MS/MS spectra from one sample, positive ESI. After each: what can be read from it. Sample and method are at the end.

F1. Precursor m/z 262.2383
262.2383 100 C14H32NO3+ (precursor)
200.2015 17 C12H26NO+ (piece *CCN(CCO)CCCCCCCC)
146.1161 2
88.0798 1
201.2019 1
244.2233 1
150.1144 1
231.0659 1
115.0547 1
244.1491 1
178.0604 1
101.0225 1
81.0614 1
102.0918 1
Interpretation: Likely 2-[2-(2-hydroxyethoxy)ethyl-octylamino]ethanol, CCCCCCCCN(CCO)CCOCCO (C14H31NO3, [M+H]+). Likely class: Organonitrogen compounds. This scan alone may not settle the call. It comes off at 165 s.
Ranked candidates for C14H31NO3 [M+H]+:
- 2-[2-(2-hydroxyethoxy)ethyl-octylamino]ethanol, CCCCCCCCN(CCO)CCOCCO, p=70%
- not listed, p=30%

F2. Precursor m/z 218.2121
218.2114 100 C12H28NO2+ (precursor)
156.1741 39 C10H22N+ (loss of C2H6O2)
102.0946 7
158.1564 6
157.1782 6
206.9311 5
91.0536 3
123.0270 3
199.1901 3
Interpretation: Tentative composition C12H28NO2+. This scan alone may not settle the call. It comes off at 166 s.

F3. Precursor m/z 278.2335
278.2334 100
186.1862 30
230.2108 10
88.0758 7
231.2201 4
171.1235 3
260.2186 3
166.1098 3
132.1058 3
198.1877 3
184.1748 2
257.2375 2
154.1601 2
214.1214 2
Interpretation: Tentative composition C14H32NO4+. This scan alone may not settle the call. It comes off at 170 s.

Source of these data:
Source: Homo sapiens
Mass spectrometer: maXis
Method: maXis QTOF LC-MS
Treatment: diet with fewer than 10 types of plants
Dataset: American Gut Project - Subset of High vs Low Plant Eaters - MZmine Processing for FBMN
Tags: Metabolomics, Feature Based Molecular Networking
